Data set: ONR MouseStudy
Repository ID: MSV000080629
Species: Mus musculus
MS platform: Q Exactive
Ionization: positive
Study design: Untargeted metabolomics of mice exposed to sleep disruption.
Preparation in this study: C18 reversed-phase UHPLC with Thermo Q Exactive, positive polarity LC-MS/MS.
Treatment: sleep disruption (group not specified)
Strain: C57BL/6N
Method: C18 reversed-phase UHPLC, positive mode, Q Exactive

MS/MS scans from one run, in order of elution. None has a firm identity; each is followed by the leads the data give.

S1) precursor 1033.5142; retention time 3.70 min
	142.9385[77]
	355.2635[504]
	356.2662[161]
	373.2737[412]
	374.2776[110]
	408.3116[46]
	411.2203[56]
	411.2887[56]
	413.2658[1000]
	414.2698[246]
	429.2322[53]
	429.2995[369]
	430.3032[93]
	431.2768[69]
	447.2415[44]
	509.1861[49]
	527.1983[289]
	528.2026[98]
Tentative composition C50H81O22+. A better scan would help confirm this.

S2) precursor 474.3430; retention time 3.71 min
	60.0813[247] C3H10N+
	67.0546[73] C5H7+
	69.0703[57] C5H9+
	79.0545[55] C6H7+
	81.0701[136] C6H9+
	83.0856[70] C6H11+
	84.0809[38] C5H10N+
	85.0285[734] C4H5O2+
	93.0700[104] C7H9+
	95.0855[134] C7H11+
	97.0649[40] C6H9O+
	97.1010[50] C7H13+
	105.0699[68] C8H9+
	107.0855[119] C8H11+
	109.1013[105] C8H13+
	111.0801[43] C7H11O+
	119.0855[74] C9H11+
	121.1012[234] C9H13+
	125.0960[39] C8H13O+
	131.0854[40] C10H11+
	133.1012[77] C10H13+
	135.1169[191] C10H15+
	144.1018[81] C7H14NO2+
	145.1010[53] C11H13+
	147.1171[77] C11H15+
	149.1325[86] C11H17+
	159.1167[55] C12H15+
	161.1326[67] C12H17+
	163.1118[44] C11H15O+
	173.1325[43] C13H17+
	175.1484[42] C13H19+
	277.2156[225]
	361.2380[47] C22H33O4+ (loss of C3H15NO3)
	379.2477[111] C22H35O5+ (loss of C3H13NO2)
	447.3434[41]
	474.3430[1000] C25H48NO7+ precursor
A weak lead: CAR 18:1;O3, C25H47NO7, [M+H]+.

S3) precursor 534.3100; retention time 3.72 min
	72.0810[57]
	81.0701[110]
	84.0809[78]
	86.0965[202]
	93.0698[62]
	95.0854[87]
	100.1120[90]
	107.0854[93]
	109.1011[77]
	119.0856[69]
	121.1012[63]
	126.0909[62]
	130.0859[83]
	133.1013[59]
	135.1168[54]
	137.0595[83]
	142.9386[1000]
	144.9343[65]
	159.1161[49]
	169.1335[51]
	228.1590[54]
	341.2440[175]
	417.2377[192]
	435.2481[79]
Fragments with one fitting formula: 135.1168 C10H15+, 133.1013 C10H13+, 121.1012 C9H13+, 119.0856 C9H11+, 109.1011 C8H13+, 107.0854 C8H11+, 100.1120 C6H14N+, 95.0854 C7H11+, 93.0698 C7H9+, 86.0965 C5H12N+, 84.0809 C5H10N+, 81.0701 C6H9+, 72.0810 C4H10N+. Commonly read as 86.0965 (leucine or isoleucine immonium), though other structures fit.

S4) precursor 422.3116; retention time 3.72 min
	67.0546[550] C5H7+
	71.0859[395] C5H11+
	74.0716[332]
	81.0701[884] C6H9+
	83.0857[252] C6H11+
	93.0700[412] C7H9+
	95.0855[499] C7H11+
	97.1012[423] C7H13+
	99.0805[506] C6H11O+
	103.0390[271] C4H7O3+
	107.0856[349] C8H11+
	109.1012[290] C8H13+
	119.0855[260] C9H11+
	121.1013[242] C9H13+
	123.1169[480] C9H15+
	125.0961[576] C8H13O+
	133.1012[298] C10H13+
	135.1168[340] C10H15+
	147.1168[216] C11H15+
	149.1325[359] C11H17+
	151.1118[386] C10H15O+
	159.1170[415] C12H15+
	161.1327[329] C12H17+
	173.1178[561] C9H17O3+
	177.1275[411] C12H17O+
	179.1430[371] C12H19O+
	189.1122[701] C9H17O4+
	195.1379[562] C12H19O2+
	215.1637[246] C12H23O3+
	225.1639[271] C17H21+ (loss of C4H23NO7)
	269.1745[300]
	277.2159[1000] C18H29O2+ (loss of C3H15NO5)
	333.2205[234]
	351.2321[675]
	369.2420[803]
	387.2536[344]
Probably MG 18:1;O3, C21H40O7, as [M+NH4]+.

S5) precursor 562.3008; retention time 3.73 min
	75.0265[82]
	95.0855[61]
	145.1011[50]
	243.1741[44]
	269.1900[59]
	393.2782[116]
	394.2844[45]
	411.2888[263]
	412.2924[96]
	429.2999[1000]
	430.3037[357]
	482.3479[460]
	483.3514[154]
Tentative composition C27H48NO9S+.

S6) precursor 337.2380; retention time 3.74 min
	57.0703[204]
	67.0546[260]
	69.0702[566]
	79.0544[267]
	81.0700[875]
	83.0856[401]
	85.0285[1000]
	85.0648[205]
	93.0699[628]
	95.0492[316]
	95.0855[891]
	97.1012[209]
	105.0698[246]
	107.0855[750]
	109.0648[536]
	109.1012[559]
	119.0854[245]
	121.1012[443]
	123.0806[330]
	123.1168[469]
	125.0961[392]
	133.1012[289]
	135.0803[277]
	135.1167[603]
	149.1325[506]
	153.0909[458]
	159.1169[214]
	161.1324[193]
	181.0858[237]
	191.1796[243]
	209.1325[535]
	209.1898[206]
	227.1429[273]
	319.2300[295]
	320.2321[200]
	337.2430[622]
Mass differences fit C6H10O4 to 191.1796. Fragments with one fitting formula: 161.1324 C12H17+, 159.1169 C12H15+, 149.1325 C11H17+, 135.1167 C10H15+, 133.1012 C10H13+, 125.0961 C8H13O+, 123.1168 C9H15+, 123.0806 C8H11O+, 121.1012 C9H13+, 119.0854 C9H11+, 109.1012 C8H13+, 109.0648 C7H9O+, 107.0855 C8H11+, 105.0698 C8H9+, 97.1012 C7H13+, 95.0855 C7H11+, 95.0492 C6H7O+, 93.0699 C7H9+, 85.0648 C5H9O+, 85.0285 C4H5O2+, 83.0856 C6H11+, 81.0700 C6H9+, 79.0544 C6H7+, 69.0702 C5H9+, 67.0546 C5H7+, 57.0703 C4H9+.

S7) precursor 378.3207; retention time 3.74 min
	55.0547[196] C4H7+
	57.0704[234] C4H9+
	67.0546[487] C5H7+
	69.0702[304] C5H9+
	70.0656[178]
	72.0810[464]
	79.0544[238] C6H7+
	81.0701[751] C6H9+
	83.0493[310] C5H7O+
	83.0856[246] C6H11+
	85.0648[239] C5H9O+
	91.0544[268] C7H7+
	93.0700[617] C7H9+
	95.0492[330] C6H7O+
	95.0856[501] C7H11+
	105.0699[282] C8H9+
	107.0856[514] C8H11+
	109.0646[220] C7H9O+
	109.1010[359] C8H13+
	119.0853[205] C9H11+
	121.1010[435] C9H13+
	125.0960[269] C8H13O+
	131.0858[205] C10H11+
	133.1011[360] C10H13+
	135.0806[197] C9H11O+
	135.1167[244] C10H15+
	137.0599[237] C8H9O2+
	145.1013[230] C11H13+
	147.1169[273] C11H15+
	149.1325[234] C11H17+
	157.1013[214] C12H13+
	159.1167[232] C12H15+
	279.2312[211] C18H31O2+ (loss of C2H13NO3)
	359.2198[261]
	359.2709[358]
	361.2361[1000]
Tentative composition C20H44NO5+. The call may need more than this one scan.

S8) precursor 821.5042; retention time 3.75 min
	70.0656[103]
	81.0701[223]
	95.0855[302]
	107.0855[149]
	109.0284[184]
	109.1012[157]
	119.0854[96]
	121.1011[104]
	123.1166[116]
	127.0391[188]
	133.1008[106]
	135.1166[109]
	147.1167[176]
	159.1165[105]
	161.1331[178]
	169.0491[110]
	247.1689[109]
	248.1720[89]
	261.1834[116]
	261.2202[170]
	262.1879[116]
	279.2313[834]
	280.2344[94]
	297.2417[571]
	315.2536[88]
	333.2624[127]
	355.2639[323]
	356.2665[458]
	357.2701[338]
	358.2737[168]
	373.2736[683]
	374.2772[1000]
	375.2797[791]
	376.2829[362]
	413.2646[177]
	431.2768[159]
Fragments with one fitting formula: 161.1331 C12H17+, 159.1165 C12H15+, 147.1167 C11H15+, 135.1166 C10H15+, 133.1008 C10H13+, 127.0391 C6H7O3+, 123.1166 C9H15+, 121.1011 C9H13+, 119.0854 C9H11+, 109.1012 C8H13+, 109.0284 C6H5O2+, 107.0855 C8H11+, 95.0855 C7H11+, 81.0701 C6H9+, 70.0656 C4H8N+.

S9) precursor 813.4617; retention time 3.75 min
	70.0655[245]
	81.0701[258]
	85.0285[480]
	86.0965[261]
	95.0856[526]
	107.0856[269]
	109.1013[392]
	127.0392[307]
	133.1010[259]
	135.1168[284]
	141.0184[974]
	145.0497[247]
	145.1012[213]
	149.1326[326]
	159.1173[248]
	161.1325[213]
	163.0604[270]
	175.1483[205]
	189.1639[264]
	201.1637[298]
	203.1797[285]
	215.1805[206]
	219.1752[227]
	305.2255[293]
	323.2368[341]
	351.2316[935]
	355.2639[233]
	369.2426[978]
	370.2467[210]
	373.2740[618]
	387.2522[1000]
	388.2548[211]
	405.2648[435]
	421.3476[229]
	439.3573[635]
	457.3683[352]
Fragments with one fitting formula: 161.1325 C12H17+, 159.1173 C12H15+, 149.1326 C11H17+, 145.1012 C11H13+, 135.1168 C10H15+, 133.1010 C10H13+, 127.0392 C6H7O3+, 109.1013 C8H13+, 107.0856 C8H11+, 95.0856 C7H11+, 86.0965 C5H12N+, 85.0285 C4H5O2+, 81.0701 C6H9+, 70.0655 C4H8N+. Commonly read as 86.0965 (leucine or isoleucine immonium), 70.0655 (proline immonium), though other structures fit.

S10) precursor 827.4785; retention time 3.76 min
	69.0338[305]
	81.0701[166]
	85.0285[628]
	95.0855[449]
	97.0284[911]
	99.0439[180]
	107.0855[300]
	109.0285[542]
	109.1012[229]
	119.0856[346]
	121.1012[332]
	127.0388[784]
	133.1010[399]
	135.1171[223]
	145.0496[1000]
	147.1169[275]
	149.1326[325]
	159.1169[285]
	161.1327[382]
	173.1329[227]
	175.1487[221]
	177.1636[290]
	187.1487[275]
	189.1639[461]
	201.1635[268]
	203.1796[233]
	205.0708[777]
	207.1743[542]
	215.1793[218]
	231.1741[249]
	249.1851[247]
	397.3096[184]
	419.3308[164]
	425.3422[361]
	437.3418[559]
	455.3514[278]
Fragments with one fitting formula: 173.1329 C13H17+, 161.1327 C12H17+, 159.1169 C12H15+, 149.1326 C11H17+, 147.1169 C11H15+, 135.1171 C10H15+, 133.1010 C10H13+, 121.1012 C9H13+, 119.0856 C9H11+, 109.1012 C8H13+, 109.0285 C6H5O2+, 107.0855 C8H11+, 97.0284 C5H5O2+, 95.0855 C7H11+, 85.0285 C4H5O2+, 81.0701 C6H9+, 69.0338 C4H5O+.

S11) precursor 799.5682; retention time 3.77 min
	107.0854[64] C8H11+
	119.0857[44] C9H11+
	121.1011[42] C9H13+
	133.1010[58] C10H13+
	145.1012[54] C11H13+
	147.1167[78] C11H15+
	159.1169[73] C12H15+
	161.1325[46] C12H17+
	211.1480[54] C16H19+
	213.1639[54] C16H21+
	245.1528[41] C16H21O2+
	247.1690[112] C16H23O2+
	261.1845[100] C17H25O2+
	337.2524[49] C24H33O+
	355.2632[555] C24H35O2+
	356.2665[124]
	373.2738[1000] C24H37O3+
	374.2772[214]
Tentative composition C48H79O9+. Another ion of the same compound would help confirm this.

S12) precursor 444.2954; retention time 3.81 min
	57.0704[180] C4H9+
	60.0812[176] C3H10N+
	67.0546[94] C5H7+
	69.0702[54] C5H9+
	79.0544[93] C6H7+
	81.0701[124] C6H9+
	83.0855[39] C6H11+
	85.0285[800] C4H5O2+
	86.0966[51] C5H12N+
	93.0700[55] C7H9+
	95.0855[110] C7H11+
	97.0648[188] C6H9O+
	97.1012[47] C7H13+
	105.0697[38] C8H9+
	107.0855[78] C8H11+
	109.1012[117] C8H13+
	119.0857[45] C9H11+
	121.1012[62] C9H13+
	123.1166[55] C9H15+
	125.0595[124] C7H9O2+
	125.0959[52] C8H13O+
	127.1117[143] C8H15O+
	130.0499[69] C5H8NO3+
	133.1011[70] C10H13+
	135.1163[35] C10H15+
	143.0700[47] C7H11O3+
	144.1016[78] C7H14NO2+
	145.1228[75] C8H17O2+
	147.1171[54] C11H15+
	161.1328[42] C12H17+
	180.1017[82] C10H14NO2+
	181.1048[48]
	189.1634[76] C14H21+
	227.0916[153] C11H15O5+
	267.1737[39]
	444.2949[1000] C23H42NO7+ precursor
Likely formula C23H41NO7 ([M+H]+, ion C23H42NO7+).

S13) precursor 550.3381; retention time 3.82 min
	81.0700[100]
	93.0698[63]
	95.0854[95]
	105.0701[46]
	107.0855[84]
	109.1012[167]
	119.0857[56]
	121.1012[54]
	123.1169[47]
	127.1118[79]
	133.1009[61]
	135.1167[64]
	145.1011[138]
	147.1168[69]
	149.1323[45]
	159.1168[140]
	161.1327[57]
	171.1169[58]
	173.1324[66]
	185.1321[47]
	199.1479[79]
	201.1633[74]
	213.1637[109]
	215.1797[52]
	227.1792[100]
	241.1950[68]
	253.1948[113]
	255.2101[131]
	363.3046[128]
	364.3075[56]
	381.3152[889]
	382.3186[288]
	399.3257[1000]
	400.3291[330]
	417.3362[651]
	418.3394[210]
Likely formula C27H48O8S ([M+NH4]+, ion C27H52NO8S+).

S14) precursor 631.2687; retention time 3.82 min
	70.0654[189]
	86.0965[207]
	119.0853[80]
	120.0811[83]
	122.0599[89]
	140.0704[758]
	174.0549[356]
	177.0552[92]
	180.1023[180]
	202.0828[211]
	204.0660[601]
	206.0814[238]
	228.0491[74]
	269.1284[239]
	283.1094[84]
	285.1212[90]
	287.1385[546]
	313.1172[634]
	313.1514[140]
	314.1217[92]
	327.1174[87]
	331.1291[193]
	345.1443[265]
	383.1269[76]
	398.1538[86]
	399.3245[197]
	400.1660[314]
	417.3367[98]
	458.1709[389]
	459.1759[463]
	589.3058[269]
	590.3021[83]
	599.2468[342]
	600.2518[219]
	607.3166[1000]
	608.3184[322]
Fragments with one fitting formula: 120.0811 C8H10N+, 119.0853 C9H11+, 86.0965 C5H12N+, 70.0654 C4H8N+. Commonly read as 86.0965 (leucine or isoleucine immonium), 70.0654 (proline immonium), though other structures fit.

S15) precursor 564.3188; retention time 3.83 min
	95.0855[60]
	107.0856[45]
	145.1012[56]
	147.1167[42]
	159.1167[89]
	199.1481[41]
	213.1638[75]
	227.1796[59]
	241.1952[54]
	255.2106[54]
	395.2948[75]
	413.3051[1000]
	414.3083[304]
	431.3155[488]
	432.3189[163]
Likely formula C27H46O9S ([M+NH4]+, ion C27H50NO9S+).

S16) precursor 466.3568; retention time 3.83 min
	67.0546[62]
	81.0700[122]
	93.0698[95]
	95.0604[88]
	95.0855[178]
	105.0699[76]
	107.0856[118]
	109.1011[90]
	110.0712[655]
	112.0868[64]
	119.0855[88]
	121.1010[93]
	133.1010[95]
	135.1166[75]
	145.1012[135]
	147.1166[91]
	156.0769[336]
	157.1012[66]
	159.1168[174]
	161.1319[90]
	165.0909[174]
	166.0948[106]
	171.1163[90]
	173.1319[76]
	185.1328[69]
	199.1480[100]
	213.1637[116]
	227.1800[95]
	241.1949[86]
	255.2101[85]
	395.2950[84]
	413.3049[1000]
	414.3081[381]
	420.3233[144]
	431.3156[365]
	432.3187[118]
Fragments with one fitting formula: 173.1319 C13H17+, 171.1163 C13H15+, 161.1319 C12H17+, 159.1168 C12H15+, 157.1012 C12H13+, 147.1166 C11H15+, 145.1012 C11H13+, 135.1166 C10H15+, 133.1010 C10H13+, 121.1010 C9H13+, 119.0855 C9H11+, 112.0868 C5H10N3+, 110.0712 C5H8N3+, 109.1011 C8H13+, 107.0856 C8H11+, 105.0699 C8H9+, 95.0855 C7H11+, 95.0604 C5H7N2+, 93.0698 C7H9+, 81.0700 C6H9+, 67.0546 C5H7+. Commonly read as 110.0712 (histidine immonium), though other structures fit.
